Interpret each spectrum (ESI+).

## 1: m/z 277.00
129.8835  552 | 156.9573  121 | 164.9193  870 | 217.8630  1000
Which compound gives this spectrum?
Reads as inorganic or metal-containing ion. A better scan would help confirm this. RT = 121 s

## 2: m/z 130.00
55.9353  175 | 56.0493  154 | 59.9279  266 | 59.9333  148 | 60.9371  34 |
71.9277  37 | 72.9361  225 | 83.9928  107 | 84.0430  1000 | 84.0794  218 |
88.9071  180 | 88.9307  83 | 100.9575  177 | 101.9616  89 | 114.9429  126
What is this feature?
Reads as inorganic or metal-containing ion. A better scan would help confirm this. RT = 121 s

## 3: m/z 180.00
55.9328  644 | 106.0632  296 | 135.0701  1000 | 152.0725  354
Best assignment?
Reads as inorganic or metal-containing ion. A better scan would help confirm this. RT = 121 s

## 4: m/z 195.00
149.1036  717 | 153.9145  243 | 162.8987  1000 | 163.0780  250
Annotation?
Reads as inorganic or metal-containing ion. A better scan would help confirm this. RT = 121 s

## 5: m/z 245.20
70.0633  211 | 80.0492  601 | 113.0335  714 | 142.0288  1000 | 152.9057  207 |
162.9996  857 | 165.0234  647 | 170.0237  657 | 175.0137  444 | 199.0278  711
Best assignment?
Reads as inorganic or metal-containing ion. A better scan would help confirm this. RT = 121 s

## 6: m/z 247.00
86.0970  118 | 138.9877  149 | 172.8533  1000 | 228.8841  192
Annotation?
Reads as inorganic or metal-containing ion. A better scan would help confirm this. RT = 122 s

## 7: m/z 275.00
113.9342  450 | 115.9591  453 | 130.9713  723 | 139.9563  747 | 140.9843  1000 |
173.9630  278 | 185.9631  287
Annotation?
Reads as inorganic or metal-containing ion. A better scan would help confirm this. RT = 122 s

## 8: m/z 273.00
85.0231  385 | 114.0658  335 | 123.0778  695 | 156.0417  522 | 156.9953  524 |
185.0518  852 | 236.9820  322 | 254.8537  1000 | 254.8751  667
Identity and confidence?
Reads as inorganic or metal-containing ion. A better scan would help confirm this. RT = 122 s

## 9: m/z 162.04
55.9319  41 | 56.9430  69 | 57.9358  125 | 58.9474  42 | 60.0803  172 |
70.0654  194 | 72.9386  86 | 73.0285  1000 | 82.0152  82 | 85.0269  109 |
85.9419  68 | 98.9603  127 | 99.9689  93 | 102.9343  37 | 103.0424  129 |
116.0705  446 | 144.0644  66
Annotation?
Fragments with one fitting formula: 73.0285 C3H5O2+. RT = 122 s

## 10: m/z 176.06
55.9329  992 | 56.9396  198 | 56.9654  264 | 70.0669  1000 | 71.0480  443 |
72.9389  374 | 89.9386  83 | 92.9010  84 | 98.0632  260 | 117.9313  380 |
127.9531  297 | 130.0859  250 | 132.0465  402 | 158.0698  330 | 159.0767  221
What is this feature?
Reads as inorganic or metal-containing ion. A better scan would help confirm this. RT = 122 s

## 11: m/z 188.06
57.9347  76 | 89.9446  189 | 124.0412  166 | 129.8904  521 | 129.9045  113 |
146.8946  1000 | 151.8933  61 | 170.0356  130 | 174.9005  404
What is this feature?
Reads as inorganic or metal-containing ion. RT = 122 s

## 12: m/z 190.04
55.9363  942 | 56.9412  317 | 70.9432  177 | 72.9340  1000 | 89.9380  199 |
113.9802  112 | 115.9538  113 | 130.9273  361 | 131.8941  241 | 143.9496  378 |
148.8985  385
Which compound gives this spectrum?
Reads as inorganic or metal-containing ion. A better scan would help confirm this. RT = 122 s

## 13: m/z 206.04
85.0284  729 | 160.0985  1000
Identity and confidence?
Reads as inorganic or metal-containing ion. A better scan would help confirm this. RT = 122 s

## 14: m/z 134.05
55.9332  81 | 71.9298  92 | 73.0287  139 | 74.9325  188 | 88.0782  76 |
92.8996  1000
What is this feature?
Reads as inorganic or metal-containing ion. RT = 122 s

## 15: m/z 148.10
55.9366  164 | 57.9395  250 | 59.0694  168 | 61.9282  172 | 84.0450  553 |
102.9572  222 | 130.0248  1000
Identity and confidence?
Reads as inorganic or metal-containing ion. A better scan would help confirm this. RT = 123 s

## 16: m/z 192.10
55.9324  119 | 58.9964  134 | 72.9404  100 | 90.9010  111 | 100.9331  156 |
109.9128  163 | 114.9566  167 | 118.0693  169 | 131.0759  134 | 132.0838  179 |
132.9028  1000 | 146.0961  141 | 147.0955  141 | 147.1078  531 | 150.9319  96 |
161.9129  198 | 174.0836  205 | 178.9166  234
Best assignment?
Reads as inorganic or metal-containing ion. A better scan would help confirm this. The spectrum may be mixed. RT = 123 s

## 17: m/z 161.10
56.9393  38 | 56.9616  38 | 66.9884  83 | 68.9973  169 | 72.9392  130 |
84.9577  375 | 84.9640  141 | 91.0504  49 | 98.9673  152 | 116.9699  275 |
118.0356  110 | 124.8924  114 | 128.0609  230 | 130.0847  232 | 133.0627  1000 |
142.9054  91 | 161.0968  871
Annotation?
Reads as inorganic or metal-containing ion. A better scan would help confirm this. RT = 123 s

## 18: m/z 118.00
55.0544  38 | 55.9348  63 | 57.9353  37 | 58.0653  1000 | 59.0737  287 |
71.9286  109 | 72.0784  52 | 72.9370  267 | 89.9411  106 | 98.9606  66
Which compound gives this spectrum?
Reads as inorganic or metal-containing ion. RT = 123 s

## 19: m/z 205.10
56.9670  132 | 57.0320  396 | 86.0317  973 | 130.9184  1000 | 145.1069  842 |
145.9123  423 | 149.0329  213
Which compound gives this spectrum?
Reads as inorganic or metal-containing ion. A better scan would help confirm this. The spectrum may be mixed. RT = 123 s

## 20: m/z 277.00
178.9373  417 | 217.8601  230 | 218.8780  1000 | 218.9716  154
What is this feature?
Reads as inorganic or metal-containing ion. A better scan would help confirm this. The spectrum may be mixed. RT = 123 s

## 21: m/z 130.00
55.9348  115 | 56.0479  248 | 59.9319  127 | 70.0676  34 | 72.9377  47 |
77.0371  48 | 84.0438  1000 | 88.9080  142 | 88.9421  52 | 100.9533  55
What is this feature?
Reads as inorganic or metal-containing ion. A better scan would help confirm this. RT = 124 s

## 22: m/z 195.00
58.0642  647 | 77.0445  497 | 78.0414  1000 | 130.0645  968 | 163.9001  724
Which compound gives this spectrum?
Reads as inorganic or metal-containing ion. A better scan would help confirm this. RT = 124 s

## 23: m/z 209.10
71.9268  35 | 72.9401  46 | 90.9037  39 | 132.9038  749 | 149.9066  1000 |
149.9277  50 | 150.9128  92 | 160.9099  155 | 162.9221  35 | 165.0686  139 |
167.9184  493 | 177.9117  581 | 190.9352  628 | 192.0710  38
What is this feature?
Reads as inorganic or metal-containing ion. RT = 124 s

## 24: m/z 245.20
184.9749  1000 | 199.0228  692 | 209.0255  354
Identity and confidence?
Reads as inorganic or metal-containing ion. A better scan would help confirm this. RT = 124 s

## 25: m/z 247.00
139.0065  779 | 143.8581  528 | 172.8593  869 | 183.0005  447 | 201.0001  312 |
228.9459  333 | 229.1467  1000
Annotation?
Reads as inorganic or metal-containing ion. A better scan would help confirm this. RT = 124 s

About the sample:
Sample origin: Mus musculus
MS platform: ABI Sciex 5600 TripleTOF
Genotype: Ahr knockout (Ahr-/-)
Material: serum
Treatment: none (chow diet)
Run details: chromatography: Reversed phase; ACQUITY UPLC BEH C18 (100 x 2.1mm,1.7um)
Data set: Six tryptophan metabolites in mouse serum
